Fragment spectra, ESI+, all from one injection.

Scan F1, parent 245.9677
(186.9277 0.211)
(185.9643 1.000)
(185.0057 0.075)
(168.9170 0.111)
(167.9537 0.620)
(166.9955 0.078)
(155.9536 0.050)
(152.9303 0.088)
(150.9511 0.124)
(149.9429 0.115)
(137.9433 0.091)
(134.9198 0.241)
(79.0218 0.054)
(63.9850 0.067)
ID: Reads as inorganic or metal-containing ion. RT = 0.9 min

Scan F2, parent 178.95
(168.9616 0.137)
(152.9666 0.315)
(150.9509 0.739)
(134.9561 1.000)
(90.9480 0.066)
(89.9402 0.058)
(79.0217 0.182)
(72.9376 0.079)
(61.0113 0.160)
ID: Reads as inorganic or metal-containing ion. RT = 1.0 min

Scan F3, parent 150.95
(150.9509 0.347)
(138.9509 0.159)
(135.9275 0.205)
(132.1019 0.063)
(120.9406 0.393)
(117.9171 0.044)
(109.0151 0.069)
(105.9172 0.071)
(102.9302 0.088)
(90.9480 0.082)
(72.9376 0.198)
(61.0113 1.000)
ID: Reads as inorganic or metal-containing ion. RT = 1.0 min

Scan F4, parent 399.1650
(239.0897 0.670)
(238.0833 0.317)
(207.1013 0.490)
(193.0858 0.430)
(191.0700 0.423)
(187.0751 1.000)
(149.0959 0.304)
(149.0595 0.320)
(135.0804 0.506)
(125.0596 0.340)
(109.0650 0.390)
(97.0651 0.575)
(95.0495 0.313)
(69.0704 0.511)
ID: Small ions: 109.0650 C7H9O+, 97.0651 C6H9O+, 95.0495 C6H7O+, 69.0704 C5H9+. RT = 1.0 min

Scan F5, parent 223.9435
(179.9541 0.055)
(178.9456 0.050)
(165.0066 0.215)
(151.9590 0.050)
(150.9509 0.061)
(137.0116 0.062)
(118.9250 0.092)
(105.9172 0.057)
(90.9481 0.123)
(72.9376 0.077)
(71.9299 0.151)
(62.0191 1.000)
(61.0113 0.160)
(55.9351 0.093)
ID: Reads as inorganic or metal-containing ion. RT = 1.0 min

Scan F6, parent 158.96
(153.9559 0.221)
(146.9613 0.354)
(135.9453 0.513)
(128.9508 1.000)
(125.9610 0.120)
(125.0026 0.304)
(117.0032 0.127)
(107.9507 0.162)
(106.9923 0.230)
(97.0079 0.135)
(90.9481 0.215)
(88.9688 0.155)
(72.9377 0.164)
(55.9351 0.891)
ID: Reads as inorganic or metal-containing ion. RT = 1.0 min

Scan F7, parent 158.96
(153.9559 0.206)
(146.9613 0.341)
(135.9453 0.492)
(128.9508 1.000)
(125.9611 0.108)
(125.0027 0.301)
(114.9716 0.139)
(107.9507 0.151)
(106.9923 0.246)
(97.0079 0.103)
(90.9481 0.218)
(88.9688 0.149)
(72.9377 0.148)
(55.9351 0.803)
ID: Reads as inorganic or metal-containing ion. RT = 1.1 min

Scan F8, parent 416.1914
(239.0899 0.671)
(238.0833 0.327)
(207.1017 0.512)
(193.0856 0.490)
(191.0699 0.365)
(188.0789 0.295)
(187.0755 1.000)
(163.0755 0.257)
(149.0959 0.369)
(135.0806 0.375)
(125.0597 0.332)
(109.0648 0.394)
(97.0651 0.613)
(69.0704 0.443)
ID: Small ions: 135.0806 C9H11O+, 125.0597 C7H9O2+, 109.0648 C7H9O+, 97.0651 C6H9O+, 69.0704 C5H9+. RT = 1.1 min

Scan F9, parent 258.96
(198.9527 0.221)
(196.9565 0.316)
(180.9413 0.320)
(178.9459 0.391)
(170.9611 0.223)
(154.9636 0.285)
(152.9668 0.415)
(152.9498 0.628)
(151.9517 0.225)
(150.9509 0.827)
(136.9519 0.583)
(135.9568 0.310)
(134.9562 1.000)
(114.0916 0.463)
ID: Reads as inorganic or metal-containing ion. RT = 1.0 min

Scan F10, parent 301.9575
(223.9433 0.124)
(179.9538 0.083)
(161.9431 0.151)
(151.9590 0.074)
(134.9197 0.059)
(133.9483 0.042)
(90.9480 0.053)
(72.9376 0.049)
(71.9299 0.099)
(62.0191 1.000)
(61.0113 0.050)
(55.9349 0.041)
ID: Reads as inorganic or metal-containing ion. RT = 1.0 min

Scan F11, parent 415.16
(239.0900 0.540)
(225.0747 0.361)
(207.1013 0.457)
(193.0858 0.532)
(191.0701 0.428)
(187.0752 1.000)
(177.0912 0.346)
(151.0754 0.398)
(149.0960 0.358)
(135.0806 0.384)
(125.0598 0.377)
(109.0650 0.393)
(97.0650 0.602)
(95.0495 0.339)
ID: Small ions: 135.0806 C9H11O+, 125.0598 C7H9O2+, 109.0650 C7H9O+, 97.0650 C6H9O+, 95.0495 C6H7O+. RT = 1.1 min

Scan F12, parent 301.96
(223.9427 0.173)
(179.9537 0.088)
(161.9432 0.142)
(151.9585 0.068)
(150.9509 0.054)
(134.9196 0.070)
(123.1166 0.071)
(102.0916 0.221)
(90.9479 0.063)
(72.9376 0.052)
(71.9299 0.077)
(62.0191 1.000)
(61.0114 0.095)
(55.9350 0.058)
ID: Reads as inorganic or metal-containing ion. RT = 1.1 min

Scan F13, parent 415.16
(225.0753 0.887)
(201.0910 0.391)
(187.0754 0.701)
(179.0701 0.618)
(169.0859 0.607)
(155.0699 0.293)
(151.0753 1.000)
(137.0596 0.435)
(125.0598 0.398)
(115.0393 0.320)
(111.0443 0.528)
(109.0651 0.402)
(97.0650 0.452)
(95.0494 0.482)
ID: Small ions: 125.0598 C7H9O2+, 115.0393 C5H7O3+, 111.0443 C6H7O2+, 109.0651 C7H9O+, 97.0650 C6H9O+, 95.0494 C6H7O+. RT = 1.0 min

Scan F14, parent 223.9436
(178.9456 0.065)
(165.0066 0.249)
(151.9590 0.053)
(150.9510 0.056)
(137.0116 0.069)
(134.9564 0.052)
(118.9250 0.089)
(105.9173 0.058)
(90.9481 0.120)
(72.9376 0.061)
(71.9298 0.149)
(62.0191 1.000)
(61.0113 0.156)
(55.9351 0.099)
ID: Reads as inorganic or metal-containing ion. RT = 1.0 min

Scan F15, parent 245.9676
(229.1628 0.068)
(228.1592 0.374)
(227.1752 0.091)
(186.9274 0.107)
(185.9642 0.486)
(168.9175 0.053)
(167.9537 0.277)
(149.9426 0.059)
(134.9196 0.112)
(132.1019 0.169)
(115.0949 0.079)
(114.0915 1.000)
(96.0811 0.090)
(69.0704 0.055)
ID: Reads as inorganic or metal-containing ion. This scan alone may not settle the call. RT = 1.0 min

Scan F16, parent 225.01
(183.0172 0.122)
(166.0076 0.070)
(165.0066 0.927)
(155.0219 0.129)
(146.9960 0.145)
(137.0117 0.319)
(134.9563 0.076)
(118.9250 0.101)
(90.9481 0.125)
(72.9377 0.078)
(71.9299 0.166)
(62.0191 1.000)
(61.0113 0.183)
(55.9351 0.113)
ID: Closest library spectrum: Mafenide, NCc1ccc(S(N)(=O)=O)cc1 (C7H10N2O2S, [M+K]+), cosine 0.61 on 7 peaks; too weak to name it. RT = 1.0 min

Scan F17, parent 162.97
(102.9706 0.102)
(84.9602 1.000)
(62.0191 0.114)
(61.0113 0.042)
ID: Reads as inorganic or metal-containing ion. RT = 1.0 min

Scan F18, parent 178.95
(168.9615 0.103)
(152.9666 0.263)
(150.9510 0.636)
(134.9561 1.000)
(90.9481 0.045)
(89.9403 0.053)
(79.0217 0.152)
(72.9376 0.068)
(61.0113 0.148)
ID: Reads as inorganic or metal-containing ion. RT = 1.0 min

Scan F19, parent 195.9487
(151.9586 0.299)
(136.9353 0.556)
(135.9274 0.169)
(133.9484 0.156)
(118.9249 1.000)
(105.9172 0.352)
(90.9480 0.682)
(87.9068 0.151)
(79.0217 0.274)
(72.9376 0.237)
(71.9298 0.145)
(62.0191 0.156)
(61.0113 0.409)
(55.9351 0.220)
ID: Reads as inorganic or metal-containing ion. RT = 1.0 min

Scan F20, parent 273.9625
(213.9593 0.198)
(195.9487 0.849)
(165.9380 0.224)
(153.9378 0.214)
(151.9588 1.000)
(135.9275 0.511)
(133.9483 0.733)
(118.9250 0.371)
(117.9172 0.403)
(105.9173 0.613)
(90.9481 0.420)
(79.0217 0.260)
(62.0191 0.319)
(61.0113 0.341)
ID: Reads as inorganic or metal-containing ion. RT = 1.0 min

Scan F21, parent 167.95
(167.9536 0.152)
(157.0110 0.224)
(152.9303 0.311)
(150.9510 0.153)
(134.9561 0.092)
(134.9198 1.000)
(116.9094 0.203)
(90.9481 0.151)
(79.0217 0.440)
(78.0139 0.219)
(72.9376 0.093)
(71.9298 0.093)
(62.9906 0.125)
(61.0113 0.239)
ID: Reads as inorganic or metal-containing ion. RT = 1.0 min

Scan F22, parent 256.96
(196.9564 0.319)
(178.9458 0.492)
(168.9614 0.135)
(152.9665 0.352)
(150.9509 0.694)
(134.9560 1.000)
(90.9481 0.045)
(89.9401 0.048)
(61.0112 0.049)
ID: Reads as inorganic or metal-containing ion. RT = 1.1 min

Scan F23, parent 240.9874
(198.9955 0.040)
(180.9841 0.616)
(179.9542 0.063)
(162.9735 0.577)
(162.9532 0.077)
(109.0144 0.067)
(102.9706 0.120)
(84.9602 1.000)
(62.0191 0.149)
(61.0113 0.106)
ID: Reads as inorganic or metal-containing ion. This scan alone may not settle the call. RT = 0.9 min

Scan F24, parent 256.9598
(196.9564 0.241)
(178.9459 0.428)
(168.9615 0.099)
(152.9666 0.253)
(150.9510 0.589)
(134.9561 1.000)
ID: Reads as inorganic or metal-containing ion. RT = 1.0 min

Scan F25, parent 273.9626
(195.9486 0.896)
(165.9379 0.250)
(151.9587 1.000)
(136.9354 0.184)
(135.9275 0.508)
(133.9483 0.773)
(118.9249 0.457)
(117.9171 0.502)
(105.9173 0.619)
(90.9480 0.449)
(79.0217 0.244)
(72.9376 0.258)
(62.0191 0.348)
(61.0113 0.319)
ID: Reads as inorganic or metal-containing ion. RT = 1.0 min

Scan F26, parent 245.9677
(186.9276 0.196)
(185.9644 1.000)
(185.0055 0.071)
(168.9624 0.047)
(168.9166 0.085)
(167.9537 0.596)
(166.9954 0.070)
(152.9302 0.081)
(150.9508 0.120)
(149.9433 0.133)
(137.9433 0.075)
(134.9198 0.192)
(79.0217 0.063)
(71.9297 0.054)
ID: Reads as inorganic or metal-containing ion. RT = 1.0 min

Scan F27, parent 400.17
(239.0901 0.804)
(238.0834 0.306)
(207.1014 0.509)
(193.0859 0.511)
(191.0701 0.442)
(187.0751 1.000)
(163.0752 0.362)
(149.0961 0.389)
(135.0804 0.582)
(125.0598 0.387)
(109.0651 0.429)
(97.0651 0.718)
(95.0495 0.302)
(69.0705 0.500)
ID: Tentative composition C19H27O9+. What was isolated is the M+1 isotope of that ion. RT = 1.0 min

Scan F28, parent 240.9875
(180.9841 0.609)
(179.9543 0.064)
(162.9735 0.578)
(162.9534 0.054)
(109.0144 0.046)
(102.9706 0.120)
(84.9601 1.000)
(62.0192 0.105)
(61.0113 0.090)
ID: Reads as inorganic or metal-containing ion. This scan alone may not settle the call. RT = 1.0 min

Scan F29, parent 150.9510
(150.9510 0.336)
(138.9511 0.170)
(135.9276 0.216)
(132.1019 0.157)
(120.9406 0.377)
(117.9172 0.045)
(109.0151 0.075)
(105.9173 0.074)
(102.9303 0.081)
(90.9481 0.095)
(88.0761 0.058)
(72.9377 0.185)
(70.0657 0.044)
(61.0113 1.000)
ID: Reads as inorganic or metal-containing ion. RT = 1.0 min

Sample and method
Species: Euphorbiaceae
MS platform: Q-Exactive Plus
Preparation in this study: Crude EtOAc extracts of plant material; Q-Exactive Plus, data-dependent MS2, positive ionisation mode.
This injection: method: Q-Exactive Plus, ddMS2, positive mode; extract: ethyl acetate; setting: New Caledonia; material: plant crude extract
Dataset: New Caledonian Euphorbiaceae part1
